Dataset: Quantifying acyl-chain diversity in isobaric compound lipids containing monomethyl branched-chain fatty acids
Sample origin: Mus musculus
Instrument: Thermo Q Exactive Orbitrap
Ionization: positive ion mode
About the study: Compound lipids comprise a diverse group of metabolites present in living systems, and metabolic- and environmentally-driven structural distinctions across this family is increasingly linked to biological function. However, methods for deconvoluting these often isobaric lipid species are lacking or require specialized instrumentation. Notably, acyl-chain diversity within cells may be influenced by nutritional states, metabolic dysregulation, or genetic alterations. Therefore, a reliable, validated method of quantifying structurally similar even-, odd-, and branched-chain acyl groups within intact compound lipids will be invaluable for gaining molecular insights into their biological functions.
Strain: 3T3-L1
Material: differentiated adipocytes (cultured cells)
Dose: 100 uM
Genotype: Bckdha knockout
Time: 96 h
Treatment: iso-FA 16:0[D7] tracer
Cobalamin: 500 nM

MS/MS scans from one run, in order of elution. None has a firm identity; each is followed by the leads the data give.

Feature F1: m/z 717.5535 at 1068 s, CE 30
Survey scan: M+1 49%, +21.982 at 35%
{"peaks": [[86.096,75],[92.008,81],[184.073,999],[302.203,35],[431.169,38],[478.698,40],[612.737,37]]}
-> Fragment formulas: 184.073 C5H15NO4P+, 86.096 C5H12N+. Likely formula C39H77N2O7P ([M+H]+, ion C39H78N2O7P+). Estimated probability 0.74.

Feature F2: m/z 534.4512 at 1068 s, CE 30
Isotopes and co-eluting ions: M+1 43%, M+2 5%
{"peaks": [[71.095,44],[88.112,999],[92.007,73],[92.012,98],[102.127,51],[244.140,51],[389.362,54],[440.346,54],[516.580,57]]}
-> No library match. Candidate ion formulas, none certain: C33H60NO4+, score 0.52. If C33H60NO4+: main product ions: 389.362 C23H49O4+, 102.127 C6H16N+, 88.112 C5H14N+.

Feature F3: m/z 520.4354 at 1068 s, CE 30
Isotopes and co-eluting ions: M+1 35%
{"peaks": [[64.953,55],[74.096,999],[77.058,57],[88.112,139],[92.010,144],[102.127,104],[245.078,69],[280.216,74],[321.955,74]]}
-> Best ion formula, uncertain: C32H58NO4+. Estimated probability 0.65.

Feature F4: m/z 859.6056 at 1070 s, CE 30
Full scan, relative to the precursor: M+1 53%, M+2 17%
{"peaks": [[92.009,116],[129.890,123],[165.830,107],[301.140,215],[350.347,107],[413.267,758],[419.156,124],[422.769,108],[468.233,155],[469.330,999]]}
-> Tentatively Diisononyl phthalate, CC(C)CCCCCCOC(=O)c1ccccc1C(=O)OCCCCCCC(C)C or a related isomer (C26H42O4, [2M+Na]+). Class: Benzene and substituted derivatives. This ion alone may not settle the call. Estimated probability 0.52.

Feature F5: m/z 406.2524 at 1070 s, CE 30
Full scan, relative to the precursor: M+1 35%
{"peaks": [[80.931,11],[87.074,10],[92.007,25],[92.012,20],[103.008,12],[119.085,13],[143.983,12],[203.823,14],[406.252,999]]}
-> Composition C30H32N+; not identified further. This scan alone may not settle the call.

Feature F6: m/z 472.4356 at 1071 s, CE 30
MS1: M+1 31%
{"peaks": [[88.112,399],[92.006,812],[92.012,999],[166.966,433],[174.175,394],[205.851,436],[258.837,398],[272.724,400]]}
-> Best ion formula, uncertain: C28H58NO4+. Much of the strong signal is not assigned to this ion.

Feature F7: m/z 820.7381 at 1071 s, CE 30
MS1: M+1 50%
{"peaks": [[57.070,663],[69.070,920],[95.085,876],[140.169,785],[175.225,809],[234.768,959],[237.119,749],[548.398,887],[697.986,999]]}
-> Composition C51H98NO6+; not identified further. This scan alone may not settle the call. Much of the strong signal is not assigned to this ion.

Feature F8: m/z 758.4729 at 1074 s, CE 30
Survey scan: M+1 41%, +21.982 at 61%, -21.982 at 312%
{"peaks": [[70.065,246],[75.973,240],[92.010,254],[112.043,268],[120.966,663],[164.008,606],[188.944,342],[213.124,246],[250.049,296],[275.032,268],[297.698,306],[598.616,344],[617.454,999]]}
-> Likely formula C41H70NO8P ([M+Na]+, ion C41H70NNaO8P+). Class: Glycerophospholipids. This scan alone may not settle the call. Estimated probability 0.82.

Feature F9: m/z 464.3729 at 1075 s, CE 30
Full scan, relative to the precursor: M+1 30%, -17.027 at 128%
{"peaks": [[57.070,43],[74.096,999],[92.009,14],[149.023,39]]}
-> Peaks explained: 74.096 C4H12N+, 57.070 C4H9+. Best ion formula, uncertain: C28H50NO4+. Estimated probability 0.78.

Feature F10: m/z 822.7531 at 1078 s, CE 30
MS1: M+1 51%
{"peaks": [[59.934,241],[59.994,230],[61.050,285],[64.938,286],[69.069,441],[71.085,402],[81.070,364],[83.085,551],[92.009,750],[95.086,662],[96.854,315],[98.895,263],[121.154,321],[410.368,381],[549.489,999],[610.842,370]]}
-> Main product ions: 95.086 C7H11+, 83.085 C6H11+, 69.069 C5H9+. Composition C51H100NO6+; not identified further. Much of the strong signal is not assigned to this ion.

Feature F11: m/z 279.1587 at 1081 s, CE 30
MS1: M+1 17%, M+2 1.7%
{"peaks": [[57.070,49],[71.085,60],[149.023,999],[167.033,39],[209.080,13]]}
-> Assigned ions: 149.023 C8H5O3+, 71.085 C5H11+, 57.070 C4H9+. Tentatively MEHP, CCCCC(CC)COC(=O)c1ccccc1C(=O)O (C16H22O4, [M+H]+). Estimated probability 0.66.
Candidates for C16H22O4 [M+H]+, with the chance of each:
- MEHP, CCCCC(CC)COC(=O)c1ccccc1C(=O)O (0.66)
- Octyl hydrogen phthalate, CCCCCCCCOC(=O)c1ccccc1C(=O)O (0.04)
- other (0.30)

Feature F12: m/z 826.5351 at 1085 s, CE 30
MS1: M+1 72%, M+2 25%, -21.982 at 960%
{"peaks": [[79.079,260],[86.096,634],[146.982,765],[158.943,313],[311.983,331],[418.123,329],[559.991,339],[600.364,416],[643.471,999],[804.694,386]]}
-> Probably PC 38:7, C46H78NO8P, as [M+Na]+. This scan alone may not settle the call. Estimated probability 0.72.

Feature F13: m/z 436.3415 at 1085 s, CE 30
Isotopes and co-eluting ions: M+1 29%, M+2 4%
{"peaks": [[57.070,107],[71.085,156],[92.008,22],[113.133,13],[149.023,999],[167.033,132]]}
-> Fragments: 167.033 C8H7O4+, 149.023 C8H5O3+, 71.085 C5H11+, 57.070 C4H9+. Likely formula C26H42O4 ([M+NH4]+, ion C26H46NO4+). Class: Benzene and substituted derivatives. Estimated probability 0.93.
Candidates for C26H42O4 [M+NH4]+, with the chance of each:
- Dinonyl phthalate, CCCCCCCCCOC(=O)c1ccccc1C(=O)OCCCCCCCCC (0.11)
- Octyl decyl phthalate, CCCCCCCCCCOC(=O)c1ccccc1C(=O)OCCCCCCCC (0.05)
- 1-O-heptyl 2-O-undecyl benzene-1,2-dicarboxylate, CCCCCCCCCCCOC(=O)c1ccccc1C(=O)OCCCCCCC (0.04)
- bis(2-ethylheptyl) benzene-1,2-dicarboxylate, CCCCCC(CC)COC(=O)c1ccccc1C(=O)OCC(CC)CCCCC (0.03)
- other (0.77)

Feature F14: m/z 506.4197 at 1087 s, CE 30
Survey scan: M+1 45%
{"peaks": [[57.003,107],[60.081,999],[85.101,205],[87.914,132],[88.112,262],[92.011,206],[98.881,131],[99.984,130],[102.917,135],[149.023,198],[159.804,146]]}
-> Composition C31H56NO4+; not identified further. This scan alone may not settle the call. Estimated probability 0.94.

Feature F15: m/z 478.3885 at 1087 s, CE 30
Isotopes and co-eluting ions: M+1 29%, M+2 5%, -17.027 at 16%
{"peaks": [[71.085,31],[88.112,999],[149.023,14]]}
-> Best ion formula, uncertain: C29H52NO4+. Estimated probability 0.74.

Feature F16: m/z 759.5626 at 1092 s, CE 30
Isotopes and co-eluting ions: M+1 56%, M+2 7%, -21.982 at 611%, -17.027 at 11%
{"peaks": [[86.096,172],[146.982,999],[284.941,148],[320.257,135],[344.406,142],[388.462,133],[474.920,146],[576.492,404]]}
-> Best ion formula, uncertain: C41H80N2O8P+. This ion alone may not settle the call. Much of the strong signal is not assigned to this ion.

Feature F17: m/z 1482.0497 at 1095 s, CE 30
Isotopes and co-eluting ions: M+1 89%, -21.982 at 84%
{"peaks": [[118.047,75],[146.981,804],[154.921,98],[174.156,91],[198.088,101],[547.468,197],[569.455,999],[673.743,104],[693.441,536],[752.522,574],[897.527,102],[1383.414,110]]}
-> Best ion formula, uncertain: C80H152N2NaO16P2+. This ion alone may not settle the call. Much of the strong signal is not assigned to this ion.

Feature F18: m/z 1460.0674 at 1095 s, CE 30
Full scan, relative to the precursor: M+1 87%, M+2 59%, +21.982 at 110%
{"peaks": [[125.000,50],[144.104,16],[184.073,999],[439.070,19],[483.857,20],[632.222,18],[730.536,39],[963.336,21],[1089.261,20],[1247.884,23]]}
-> Probably PC 32:2, C40H76NO8P, as [2M+H]+. This ion alone may not settle the call. Estimated probability 0.72.

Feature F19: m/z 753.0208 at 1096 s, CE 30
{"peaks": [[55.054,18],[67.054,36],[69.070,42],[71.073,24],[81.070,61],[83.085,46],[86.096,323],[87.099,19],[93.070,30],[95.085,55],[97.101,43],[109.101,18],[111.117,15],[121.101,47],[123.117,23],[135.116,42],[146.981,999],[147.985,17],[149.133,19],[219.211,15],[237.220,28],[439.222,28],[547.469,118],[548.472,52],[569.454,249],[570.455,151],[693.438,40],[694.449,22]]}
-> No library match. Formula: undetermined. Fragments with one fitting formula: 95.085 C7H11+, 86.096 C5H12N+, 81.070 C6H9+. Often a marker: 86.096 (leucine or isoleucine immonium); isomers are possible. The spectrum may be mixed.
